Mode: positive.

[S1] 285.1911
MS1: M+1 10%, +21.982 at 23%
(70.0647,100) C4H8N+ / (97.1055,12) / (120.8315,12) / (183.1484,49) C10H19N2O+
Call: Tentatively Melanocyte-inhibiting factor, CC(C)CC(NC(=O)C1CCCN1)C(=O)NCC(N)=O or a related isomer (C13H24N4O3, [M+H]+). Likely class: Carboxylic acids and derivatives. Confidence 0.66. Retention time: 456 s. CE 35.
Possible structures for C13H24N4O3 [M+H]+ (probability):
- Melanocyte-inhibiting factor, CC(C)CC(NC(=O)C1CCCN1)C(=O)NCC(N)=O (0.66)
- CCC(C)C(NC(=O)C1CCCN1)C(=O)NCC(N)=O (0.09)
- other (0.25)

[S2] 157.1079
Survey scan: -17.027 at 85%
(56.9531,12) / (59.9482,12) / (70.0648,100) C4H8N+ (loss of C2H5N3O) / (97.0755,49) C5H9N2+ (loss of CH4N2O) / (98.0597,19) C5H8NO+ (loss of CH5N3) / (112.0864,54) C5H10N3+ (loss of CH3NO) / (114.1020,28) C5H12N3+ (loss of HNCO) / (115.0651,12) / (157.1078,60) C6H13N4O+ (precursor)
Call: Ion formula C6H13N4O+; adduct and structure open. Likely class: Carboxylic acids and derivatives. Confidence 1.00. Retention time: 457 s. CE 35.
Possible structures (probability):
- Arginine, NC(N)=NCCCC(N)C(=O)O as [M+H-H2O]+ (0.30)
- 1-carbamimidoylpyrrolidine-2-carboxamide, N=C(N)N1CCCC1C(N)=O as [M+H]+ (0.07)
- 3-amino-2-oxopiperidine-1-carboximidamide, N=C(N)N1CCCC(N)C1=O as [M+H]+ (0.06)
- 2-amino-4-(3-aminopropyl)-1,4-dihydroimidazol-5-one, NCCCC1N=C(N)NC1=O as [M+H]+ (0.05)
- other (0.52)

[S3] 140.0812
(56.0593,5) / (57.9344,39) / (68.0491,18) C4H6N+ (loss of C2H4N2O) / (83.0599,10) C4H7N2+ (loss of C2H3NO) / (95.0598,100) C5H7N2+ (loss of CH3NO) / (96.0171,5) / (98.9607,6) / (112.0864,50) C5H10N3+ (loss of CO) / (116.9713,39)
Call: Likely formula C6H9N3O ([M+H]+, ion C6H10N3O+). Confidence 0.76. The spectrum may be mixed. Retention time: 457 s. CE 35.
Possible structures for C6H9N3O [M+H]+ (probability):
- N-[2-(1H-imidazol-5-yl)ethyl]formamide, O=CNCCc1cnc[nH]1 (0.35)
- other (0.65)

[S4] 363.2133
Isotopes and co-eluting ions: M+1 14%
(71.9548,13) / (97.8867,13) / (100.0751,23) C5H10NO+ / (120.0801,72) C8H10N+ / (128.0201,12) / (161.9877,12) / (167.0403,13) / (259.1430,15) C15H19N2O2+ / (267.7700,16) / (363.2131,100) C17H27N6O3+ (precursor)
Call: Likely formula C17H26N6O3 ([M+H]+, ion C17H27N6O3+). A better scan would help confirm this. Confidence 0.89. Retention time: 458 s. CE 35.
Possible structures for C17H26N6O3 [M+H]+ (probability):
- NC(=O)C(Cc1ccccc1)NC(=O)CNC(=O)CCCCN=C(N)N (in silico) (0.16)
- other (0.84)

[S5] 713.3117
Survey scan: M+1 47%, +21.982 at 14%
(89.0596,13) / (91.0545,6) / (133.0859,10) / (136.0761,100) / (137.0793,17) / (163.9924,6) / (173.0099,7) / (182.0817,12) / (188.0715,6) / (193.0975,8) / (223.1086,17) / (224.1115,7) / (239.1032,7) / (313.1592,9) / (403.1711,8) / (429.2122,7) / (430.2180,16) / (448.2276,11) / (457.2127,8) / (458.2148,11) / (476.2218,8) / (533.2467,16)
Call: Mass differences fit C6H12O6 to 533.2467. Retention time: 458 s. CE 35.

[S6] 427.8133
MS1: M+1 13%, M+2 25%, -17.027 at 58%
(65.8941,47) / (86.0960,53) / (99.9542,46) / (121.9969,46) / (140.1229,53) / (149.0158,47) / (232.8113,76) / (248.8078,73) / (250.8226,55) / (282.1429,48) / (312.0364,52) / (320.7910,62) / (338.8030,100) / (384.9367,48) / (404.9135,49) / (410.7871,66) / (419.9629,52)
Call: Likely inorganic or metal-containing ion. Confidence 0.65. Retention time: 459 s. CE 35.

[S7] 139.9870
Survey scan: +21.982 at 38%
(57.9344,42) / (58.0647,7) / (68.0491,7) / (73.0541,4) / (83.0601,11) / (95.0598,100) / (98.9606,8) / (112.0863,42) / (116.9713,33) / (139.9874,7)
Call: Likely inorganic or metal-containing ion. A better scan would help confirm this. Confidence 0.78. Retention time: 460 s. CE 35.

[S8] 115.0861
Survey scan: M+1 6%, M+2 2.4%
(70.0647,100) C4H8N+ (loss of CH3NO) / (115.0860,6) C5H11N2O+ (precursor)
Call: Likely formula C5H10N2O ([M+H]+, ion C5H11N2O+). Likely class: Carboxylic acids and derivatives. A better scan would help confirm this. Confidence 0.72. Retention time: 461 s. CE 35.
Possible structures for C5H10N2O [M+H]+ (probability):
- prolinamide, NC(=O)C1CCCN1 (0.26)
- 3-aminopiperidin-2-one, NC1CCCNC1=O (0.03)
- other (0.71)

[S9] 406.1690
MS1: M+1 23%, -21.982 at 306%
(115.1135,2) / (131.8762,1) / (183.1665,1) / (208.1045,4) C8H15N3NaO2+ / (221.1578,1) / (226.8606,1) / (265.1253,3) C10H18N4NaO3+ / (361.1470,5) C15H22N4NaO5+ (loss of CH3NO) / (378.1743,2) / (406.1685,100) C16H25N5NaO6+ (precursor)
Call: Likely formula C16H25N5O6 ([M+Na]+, ion C16H25N5NaO6+). Another ion of the same compound would help confirm this. Confidence 0.76. Retention time: 462 s. CE 35.

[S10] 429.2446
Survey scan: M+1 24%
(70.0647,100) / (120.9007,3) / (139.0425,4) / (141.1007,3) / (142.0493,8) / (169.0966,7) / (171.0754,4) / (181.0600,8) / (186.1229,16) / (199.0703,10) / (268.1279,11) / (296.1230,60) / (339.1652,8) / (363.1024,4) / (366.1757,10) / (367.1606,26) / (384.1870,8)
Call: No confident match or formula. Retention time: 462 s. CE 35.

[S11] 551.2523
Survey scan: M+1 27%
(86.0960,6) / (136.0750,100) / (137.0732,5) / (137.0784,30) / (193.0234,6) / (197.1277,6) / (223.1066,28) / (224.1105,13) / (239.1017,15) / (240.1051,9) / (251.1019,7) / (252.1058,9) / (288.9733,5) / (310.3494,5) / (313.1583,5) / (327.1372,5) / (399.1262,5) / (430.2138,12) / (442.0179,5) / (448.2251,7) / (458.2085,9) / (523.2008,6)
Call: Likely formula C25H35N5O9 ([M+H]+, ion C25H36N5O9+). Likely class: Polypeptides. What was isolated is the M+1 isotope of that ion. Confidence 0.85. Retention time: 462 s. CE 35.

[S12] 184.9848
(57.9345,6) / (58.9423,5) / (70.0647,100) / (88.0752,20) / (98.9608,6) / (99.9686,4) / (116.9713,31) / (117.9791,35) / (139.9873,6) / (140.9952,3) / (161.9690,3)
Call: Likely inorganic or metal-containing ion. Confidence 0.80. The spectrum may be mixed. Retention time: 463 s. CE 35.

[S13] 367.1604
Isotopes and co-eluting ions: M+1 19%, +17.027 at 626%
(70.0647,100) C4H8N+ / (114.0545,10) C5H8NO2+ / (159.9975,8) C3H2N3O5+ / (240.2219,11) / (296.1227,30) C13H18N3O5+ (loss of C3H5NO)
Call: Tentative composition C16H23N4O6+. Another ion of the same compound would help confirm this. Confidence 0.78. Retention time: 463 s. CE 35.

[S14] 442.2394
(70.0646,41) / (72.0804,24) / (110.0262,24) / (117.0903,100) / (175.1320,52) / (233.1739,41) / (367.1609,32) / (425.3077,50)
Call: Not annotated. The spectrum may be mixed. Retention time: 463 s. CE 35.

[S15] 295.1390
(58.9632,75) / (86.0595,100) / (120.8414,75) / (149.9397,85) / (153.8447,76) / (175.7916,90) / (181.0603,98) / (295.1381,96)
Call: Tentative composition C13H19N4O4+. A better scan would help confirm this. Some main peaks are unassigned, so the spectrum may be mixed. Retention time: 463 s. CE 35.

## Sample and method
Organism: Homo sapiens
Mass spectrometer: Obitrap ID-X Tribrid
Study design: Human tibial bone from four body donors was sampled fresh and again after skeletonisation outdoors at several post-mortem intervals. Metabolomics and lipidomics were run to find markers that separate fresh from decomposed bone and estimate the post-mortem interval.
Decomposition stage: Fresh
Material: tibial bone
Clinical group: deceased body donor
Method: HILIC, positive ESI, metabolomics
Time: 2-10 days (fresh, pre-placement)
Study: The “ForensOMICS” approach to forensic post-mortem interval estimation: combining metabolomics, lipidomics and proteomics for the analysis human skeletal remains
